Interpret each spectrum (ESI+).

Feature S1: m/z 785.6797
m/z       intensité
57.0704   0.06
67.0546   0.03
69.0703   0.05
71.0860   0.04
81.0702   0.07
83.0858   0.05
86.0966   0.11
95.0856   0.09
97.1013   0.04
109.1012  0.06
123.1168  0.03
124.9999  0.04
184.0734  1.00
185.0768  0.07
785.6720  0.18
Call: Low-mass fragments fit 109.1012 C8H13+, 95.0856 C7H11+, 86.0966 C5H12N+, 81.0702 C6H9+, 57.0704 C4H9+. Elutes at 7.4 min.

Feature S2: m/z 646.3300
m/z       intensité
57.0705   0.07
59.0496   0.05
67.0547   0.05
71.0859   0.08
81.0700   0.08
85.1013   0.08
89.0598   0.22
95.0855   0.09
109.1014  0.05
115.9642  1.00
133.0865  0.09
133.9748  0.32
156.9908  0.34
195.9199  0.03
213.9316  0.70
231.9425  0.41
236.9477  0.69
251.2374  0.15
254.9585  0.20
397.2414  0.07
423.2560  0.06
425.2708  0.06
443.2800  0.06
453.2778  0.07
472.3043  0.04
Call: Low-mass fragments fit 109.1014 C8H13+, 95.0855 C7H11+, 89.0598 C4H9O2+, 85.1013 C6H13+, 81.0700 C6H9+, 71.0859 C5H11+, 57.0705 C4H9+. Possible markers: 89.0598 (polyethylene glycol unit). Elutes at 6.9 min.

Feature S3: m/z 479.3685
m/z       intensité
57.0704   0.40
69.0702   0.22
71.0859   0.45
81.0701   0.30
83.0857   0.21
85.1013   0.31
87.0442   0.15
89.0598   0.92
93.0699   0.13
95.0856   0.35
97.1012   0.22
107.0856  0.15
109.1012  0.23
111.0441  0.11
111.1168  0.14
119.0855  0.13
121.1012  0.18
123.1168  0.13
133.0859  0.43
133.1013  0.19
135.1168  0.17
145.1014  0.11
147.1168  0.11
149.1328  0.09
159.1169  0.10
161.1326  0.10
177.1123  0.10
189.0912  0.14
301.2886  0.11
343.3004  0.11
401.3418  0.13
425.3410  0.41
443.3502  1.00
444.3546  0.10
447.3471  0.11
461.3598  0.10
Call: Mass differences fit H2O to 461.3598. Low-mass fragments fit 161.1326 C12H17+, 159.1169 C12H15+, 149.1328 C11H17+, 147.1168 C11H15+, 145.1014 C11H13+, 135.1168 C10H15+, 123.1168 C9H15+, 119.0855 C9H11+, 111.1168 C8H15+, 109.1012 C8H13+, 107.0856 C8H11+, 97.1012 C7H13+, 95.0856 C7H11+, 93.0699 C7H9+, 89.0598 C4H9O2+, 87.0442 C4H7O2+, 85.1013 C6H13+, 83.0857 C6H11+, 81.0701 C6H9+, 71.0859 C5H11+, 69.0702 C5H9+, 57.0704 C4H9+. Possible markers: 89.0598 (polyethylene glycol unit). Tentative formulas, best first: C24H51N2O7+ 0.36. Elutes at 5.7 min.

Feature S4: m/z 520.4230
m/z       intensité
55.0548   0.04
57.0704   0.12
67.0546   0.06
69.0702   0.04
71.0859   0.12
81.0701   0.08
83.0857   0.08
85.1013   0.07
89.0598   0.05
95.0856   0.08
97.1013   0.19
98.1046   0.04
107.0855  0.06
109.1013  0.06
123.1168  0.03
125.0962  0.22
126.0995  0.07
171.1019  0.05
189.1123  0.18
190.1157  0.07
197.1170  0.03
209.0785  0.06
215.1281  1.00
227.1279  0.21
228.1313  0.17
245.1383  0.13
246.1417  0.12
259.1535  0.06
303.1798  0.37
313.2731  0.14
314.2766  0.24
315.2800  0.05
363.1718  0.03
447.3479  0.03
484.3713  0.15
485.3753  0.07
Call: Low-mass fragments fit 109.1013 C8H13+, 107.0855 C8H11+, 97.1013 C7H13+, 95.0856 C7H11+, 85.1013 C6H13+, 83.0857 C6H11+, 81.0701 C6H9+, 71.0859 C5H11+, 67.0546 C5H7+, 57.0704 C4H9+. Elutes at 5.8 min.

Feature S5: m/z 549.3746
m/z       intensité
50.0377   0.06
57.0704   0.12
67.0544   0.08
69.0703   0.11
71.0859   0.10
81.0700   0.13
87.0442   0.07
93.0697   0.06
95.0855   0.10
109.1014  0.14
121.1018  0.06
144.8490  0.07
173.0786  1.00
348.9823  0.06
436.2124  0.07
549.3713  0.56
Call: Best ion formula, uncertain: C34H54NaO2S+. This ion alone may not settle the call. Elutes at 7.5 min.

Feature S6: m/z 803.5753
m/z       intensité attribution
57.0340   0.30      C3H5O+
59.0497   1.00      C3H7O+
60.9335   0.05
69.0703   0.06      C5H9+
81.0700   0.06      C6H9+
87.0441   0.21      C4H7O2+
89.0600   0.06      C4H9O2+
95.0855   0.19      C7H11+
99.0805   0.05      C6H11O+
107.0857  0.05      C8H11+
109.1013  0.05      C8H13+
115.0760  0.08      C6H11O2+
117.0909  0.20      C6H13O2+
184.0737  0.10
211.2328  0.05
803.5801  0.23      precursor
Call: Best ion formula, uncertain: C40H83O15+. (p = 0.72). Elutes at 7.3 min.
Possible structures for C40H82O15 [M+H]+ (probability): COCC(O)COC(C)COC(C)COC(C)COC(C)COC(C)COC(C)COC(C)COC(C)COC(C)COC(C)COC(C)COC(C)CO (46%) | CC(O)COC(C)COC(C)COC(C)COC(C)COC(C)COC(C)COC(C)COC(C)COC(C)COC(C)COC(C)COC(C)COCO (in silico) (3%) | something else (51%)

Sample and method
Source: Homo sapiens
Mass spectrometer: Q Exactive
Method: C18 positive ESI, Q Exactive
Extract: ethanol-water (9:1)
Material: vagina
Clinical group: healthy
Project: Amerindians UrbanizationGradient
Tags: feces, urine, skin, urban
